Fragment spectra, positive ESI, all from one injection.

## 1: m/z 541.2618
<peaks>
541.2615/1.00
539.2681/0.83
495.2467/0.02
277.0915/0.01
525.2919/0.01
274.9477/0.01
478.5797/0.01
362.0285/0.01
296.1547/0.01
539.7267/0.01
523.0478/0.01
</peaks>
Ion formula probably C22H46KO12+. Another ion of the same compound would help confirm this. Eluted at 2.8 min.

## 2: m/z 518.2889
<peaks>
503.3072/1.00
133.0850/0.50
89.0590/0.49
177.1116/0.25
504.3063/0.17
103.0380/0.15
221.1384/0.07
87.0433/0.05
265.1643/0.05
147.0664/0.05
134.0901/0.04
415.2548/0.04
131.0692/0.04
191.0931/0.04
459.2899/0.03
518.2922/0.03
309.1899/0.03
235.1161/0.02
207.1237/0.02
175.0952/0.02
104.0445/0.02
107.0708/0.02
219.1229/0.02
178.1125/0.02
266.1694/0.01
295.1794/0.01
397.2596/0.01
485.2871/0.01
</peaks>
Fragments with one fitting formula: 103.0380 C4H7O3+, 89.0590 C4H9O2+, 87.0433 C4H7O2+. Possible markers: 89.0590 (polyethylene glycol unit). Eluted at 2.8 min.

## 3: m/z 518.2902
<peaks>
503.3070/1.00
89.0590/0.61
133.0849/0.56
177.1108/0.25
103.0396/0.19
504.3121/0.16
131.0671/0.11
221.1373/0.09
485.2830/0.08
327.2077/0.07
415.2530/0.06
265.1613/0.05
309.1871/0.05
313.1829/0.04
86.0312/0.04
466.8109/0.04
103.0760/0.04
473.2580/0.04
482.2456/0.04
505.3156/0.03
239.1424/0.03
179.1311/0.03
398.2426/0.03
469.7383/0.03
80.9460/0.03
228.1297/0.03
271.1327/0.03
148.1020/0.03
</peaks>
Fragments with one fitting formula: 103.0396 C4H7O3+, 89.0590 C4H9O2+. Possible markers: 89.0590 (polyethylene glycol unit). Eluted at 2.9 min.

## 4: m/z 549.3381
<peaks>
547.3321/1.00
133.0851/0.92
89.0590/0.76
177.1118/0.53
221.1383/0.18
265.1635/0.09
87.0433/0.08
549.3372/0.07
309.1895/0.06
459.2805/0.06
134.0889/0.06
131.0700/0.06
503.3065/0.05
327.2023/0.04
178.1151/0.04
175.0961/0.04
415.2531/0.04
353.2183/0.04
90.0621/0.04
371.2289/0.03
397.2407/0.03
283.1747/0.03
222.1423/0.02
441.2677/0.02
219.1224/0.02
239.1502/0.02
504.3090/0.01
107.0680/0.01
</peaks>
Fragments with one fitting formula: 89.0590 C4H9O2+, 87.0433 C4H7O2+. Possible markers: 89.0590 (polyethylene glycol unit). Eluted at 2.9 min.

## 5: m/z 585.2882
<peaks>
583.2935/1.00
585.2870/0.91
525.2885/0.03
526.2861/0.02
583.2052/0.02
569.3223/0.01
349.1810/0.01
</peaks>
Ion formula probably C24H50KO13+. A better scan would help confirm this. Eluted at 2.9 min.

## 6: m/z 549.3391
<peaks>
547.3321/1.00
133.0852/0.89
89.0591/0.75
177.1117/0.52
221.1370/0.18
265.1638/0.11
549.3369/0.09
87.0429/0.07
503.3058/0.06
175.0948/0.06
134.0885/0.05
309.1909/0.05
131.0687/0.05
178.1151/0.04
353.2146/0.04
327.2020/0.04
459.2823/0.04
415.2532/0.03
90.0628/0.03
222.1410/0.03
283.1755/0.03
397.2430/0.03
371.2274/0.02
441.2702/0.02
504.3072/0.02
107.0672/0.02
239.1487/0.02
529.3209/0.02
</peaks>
Fragments with one fitting formula: 89.0591 C4H9O2+, 87.0429 C4H7O2+. Possible markers: 89.0591 (polyethylene glycol unit). Eluted at 2.9 min.

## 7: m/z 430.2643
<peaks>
87.0432/1.00 (C4H7O2+)
413.2374/0.84 (C18H37O10+ (loss of NH3))
430.2642/0.41 (C18H40NO10+ precursor)
414.2457/0.20
263.1459/0.14
411.2187/0.14
219.1192/0.13
416.2440/0.08
249.0878/0.07
320.1381/0.07
329.0909/0.07
367.1909/0.07
387.1915/0.07
415.2286/0.07
131.0704/0.07 (C6H11O3+)
222.9424/0.07
113.0056/0.07
192.0903/0.06
237.1496/0.06
191.0885/0.06
205.0270/0.06
271.0329/0.06
346.9863/0.05
104.0429/0.05
403.0565/0.05
217.1119/0.05
221.1005/0.05 (C9H17O6+)
191.1306/0.05
</peaks>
Likely formula C18H36O10 ([M+NH4]+, ion C18H40NO10+). A better scan would help confirm this. Eluted at 2.9 min.
Structure candidates for C18H36O10 [M+NH4]+, most likely first: CC(=O)OCCOCCOCCOCCOCCOCCOCCOCCO (in silico) 18%; not listed 82%

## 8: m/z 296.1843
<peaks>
133.0859/1.00
89.0583/0.45
146.0938/0.19
168.1082/0.18
124.0772/0.18
177.1096/0.15
155.0992/0.14
90.0657/0.13
102.0674/0.12
262.1344/0.08
155.0806/0.07
180.1351/0.07
125.0906/0.06
254.0467/0.06
80.0524/0.06
81.0706/0.05 (C6H9+)
227.0146/0.05
245.1906/0.05
167.0327/0.05 (C8H7O4+ (loss of C8H19N))
87.0418/0.04
131.0696/0.04 (C6H11O3+ (loss of C10H15NO))
159.1004/0.04 (C8H15O3+ (loss of C8H11NO))
221.1274/0.04
283.1666/0.04
267.0330/0.04
138.0419/0.03
279.1444/0.03
251.9114/0.03
</peaks>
Ion formula probably C16H26NO4+. A better scan would help confirm this. Eluted at 2.9 min.

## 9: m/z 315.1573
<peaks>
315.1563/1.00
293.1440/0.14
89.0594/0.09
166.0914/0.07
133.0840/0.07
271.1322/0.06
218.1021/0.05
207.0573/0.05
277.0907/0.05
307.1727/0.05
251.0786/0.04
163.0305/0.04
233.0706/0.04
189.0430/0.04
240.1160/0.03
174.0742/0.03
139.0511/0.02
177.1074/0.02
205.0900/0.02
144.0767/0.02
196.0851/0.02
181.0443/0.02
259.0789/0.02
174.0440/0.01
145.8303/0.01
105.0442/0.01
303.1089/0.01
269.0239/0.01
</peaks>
Ion formula probably C19H23O4+. A better scan would help confirm this. Eluted at 2.9 min.

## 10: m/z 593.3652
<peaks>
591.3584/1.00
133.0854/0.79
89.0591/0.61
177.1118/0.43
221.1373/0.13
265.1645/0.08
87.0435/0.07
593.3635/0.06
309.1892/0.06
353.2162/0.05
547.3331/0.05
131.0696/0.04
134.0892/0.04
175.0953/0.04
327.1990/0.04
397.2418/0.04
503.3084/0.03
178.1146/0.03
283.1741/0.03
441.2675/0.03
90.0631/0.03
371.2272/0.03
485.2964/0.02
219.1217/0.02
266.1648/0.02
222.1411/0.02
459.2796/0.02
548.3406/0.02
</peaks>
Fragments with one fitting formula: 89.0591 C4H9O2+, 87.0435 C4H7O2+. Possible markers: 89.0591 (polyethylene glycol unit). Eluted at 3.0 min.

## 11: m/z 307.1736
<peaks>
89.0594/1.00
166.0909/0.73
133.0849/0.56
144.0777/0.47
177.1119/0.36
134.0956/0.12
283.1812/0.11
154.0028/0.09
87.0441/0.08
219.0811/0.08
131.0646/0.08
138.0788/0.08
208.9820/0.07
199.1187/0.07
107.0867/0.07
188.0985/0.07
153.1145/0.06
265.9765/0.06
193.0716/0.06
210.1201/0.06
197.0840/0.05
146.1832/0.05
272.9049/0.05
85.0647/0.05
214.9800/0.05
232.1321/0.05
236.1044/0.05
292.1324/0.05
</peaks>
Fragments with one fitting formula: 134.0956 C9H12N+, 89.0594 C4H9O2+, 87.0441 C4H7O2+. Possible markers: 89.0594 (polyethylene glycol unit). Eluted at 3.0 min.

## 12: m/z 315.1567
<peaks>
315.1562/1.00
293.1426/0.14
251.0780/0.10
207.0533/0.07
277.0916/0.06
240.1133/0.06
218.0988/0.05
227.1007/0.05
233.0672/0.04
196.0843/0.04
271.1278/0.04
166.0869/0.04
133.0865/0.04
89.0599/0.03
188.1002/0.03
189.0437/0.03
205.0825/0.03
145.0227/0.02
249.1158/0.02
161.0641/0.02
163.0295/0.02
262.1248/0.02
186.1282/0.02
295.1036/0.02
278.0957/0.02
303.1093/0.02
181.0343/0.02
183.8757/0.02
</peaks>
Ion formula probably C19H23O4+. A better scan would help confirm this. Eluted at 3.0 min.

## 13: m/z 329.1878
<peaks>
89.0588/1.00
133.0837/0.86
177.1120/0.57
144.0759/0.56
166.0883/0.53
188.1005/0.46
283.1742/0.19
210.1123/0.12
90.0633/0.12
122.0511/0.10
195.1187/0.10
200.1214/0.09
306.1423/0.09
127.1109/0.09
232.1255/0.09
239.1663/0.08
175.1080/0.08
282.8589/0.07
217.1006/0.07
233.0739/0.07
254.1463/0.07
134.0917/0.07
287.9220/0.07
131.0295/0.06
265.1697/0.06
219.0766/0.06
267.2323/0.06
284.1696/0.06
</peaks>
Ion formula probably C19H25N2O3+. A better scan would help confirm this. Much of the strong signal is not assigned to this ion. Eluted at 3.0 min.

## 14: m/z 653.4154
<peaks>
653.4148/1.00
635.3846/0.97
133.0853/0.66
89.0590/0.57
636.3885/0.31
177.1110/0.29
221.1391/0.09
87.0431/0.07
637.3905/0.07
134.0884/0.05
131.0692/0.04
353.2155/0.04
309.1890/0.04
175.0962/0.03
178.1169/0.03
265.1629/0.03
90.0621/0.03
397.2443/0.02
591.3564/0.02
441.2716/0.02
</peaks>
Fragments with one fitting formula: 89.0590 C4H9O2+, 87.0431 C4H7O2+. Possible markers: 89.0590 (polyethylene glycol unit). Eluted at 3.0 min.

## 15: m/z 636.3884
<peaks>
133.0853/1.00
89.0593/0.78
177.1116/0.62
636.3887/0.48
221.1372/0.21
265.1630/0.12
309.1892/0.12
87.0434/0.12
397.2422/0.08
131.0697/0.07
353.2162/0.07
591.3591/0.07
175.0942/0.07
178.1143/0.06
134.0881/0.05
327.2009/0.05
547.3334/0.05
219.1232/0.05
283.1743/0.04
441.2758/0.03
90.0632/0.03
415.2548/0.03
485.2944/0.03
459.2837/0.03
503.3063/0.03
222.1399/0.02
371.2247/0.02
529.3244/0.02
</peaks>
Fragments with one fitting formula: 89.0593 C4H9O2+, 87.0434 C4H7O2+. Possible markers: 89.0593 (polyethylene glycol unit). Eluted at 3.0 min.

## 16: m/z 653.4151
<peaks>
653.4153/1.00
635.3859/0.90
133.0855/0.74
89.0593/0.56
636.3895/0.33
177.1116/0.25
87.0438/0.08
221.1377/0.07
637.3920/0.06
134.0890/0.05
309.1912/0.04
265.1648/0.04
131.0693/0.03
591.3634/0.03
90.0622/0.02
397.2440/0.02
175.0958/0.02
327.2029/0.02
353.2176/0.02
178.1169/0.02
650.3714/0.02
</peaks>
Fragments with one fitting formula: 89.0593 C4H9O2+, 87.0438 C4H7O2+. Possible markers: 89.0593 (polyethylene glycol unit). Eluted at 3.0 min.

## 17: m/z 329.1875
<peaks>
89.0591/1.00
177.1124/0.46
144.0751/0.34
133.0847/0.30
166.0892/0.23
188.1040/0.17
210.1157/0.15 (C14H14N2+•)
221.1369/0.10
329.1829/0.10 (C19H25N2O3+ precursor)
175.0955/0.06
178.1179/0.06
283.1775/0.04
134.0886/0.04
87.0440/0.04
135.0980/0.04
219.0835/0.04
265.1647/0.04
235.0884/0.03
303.1408/0.03
89.0364/0.03
309.1740/0.03
133.8577/0.02
318.6915/0.02
144.0394/0.02
153.0797/0.02
156.1007/0.02
314.1775/0.02
169.0805/0.02
</peaks>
Ion formula probably C19H25N2O3+. A better scan would help confirm this. Eluted at 3.0 min.

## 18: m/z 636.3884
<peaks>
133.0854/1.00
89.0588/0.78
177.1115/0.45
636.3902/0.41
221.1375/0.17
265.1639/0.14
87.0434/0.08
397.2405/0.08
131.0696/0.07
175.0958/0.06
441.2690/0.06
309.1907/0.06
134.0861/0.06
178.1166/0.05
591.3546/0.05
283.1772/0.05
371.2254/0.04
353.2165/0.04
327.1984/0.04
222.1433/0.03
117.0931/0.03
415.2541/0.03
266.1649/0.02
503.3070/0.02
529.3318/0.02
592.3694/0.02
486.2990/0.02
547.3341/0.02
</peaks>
Fragments with one fitting formula: 89.0588 C4H9O2+, 87.0434 C4H7O2+. Possible markers: 89.0588 (polyethylene glycol unit). Eluted at 3.0 min.

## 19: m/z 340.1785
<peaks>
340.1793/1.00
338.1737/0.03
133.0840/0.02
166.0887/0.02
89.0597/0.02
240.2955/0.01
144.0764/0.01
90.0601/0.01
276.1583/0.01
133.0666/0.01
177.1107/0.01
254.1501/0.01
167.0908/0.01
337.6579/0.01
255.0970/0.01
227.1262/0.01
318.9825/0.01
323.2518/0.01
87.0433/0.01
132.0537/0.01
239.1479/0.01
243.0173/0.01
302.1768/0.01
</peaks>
Fragments with one fitting formula: 89.0597 C4H9O2+, 87.0433 C4H7O2+. Possible markers: 89.0597 (polyethylene glycol unit). Eluted at 3.1 min.

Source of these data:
Species: Homo sapiens
Mass spectrometer: maXis
Study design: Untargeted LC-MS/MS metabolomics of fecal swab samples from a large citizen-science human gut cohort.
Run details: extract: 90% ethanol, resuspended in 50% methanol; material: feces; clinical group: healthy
Study: AmericanGut3K dataset
Tags: Fecal
MassIVE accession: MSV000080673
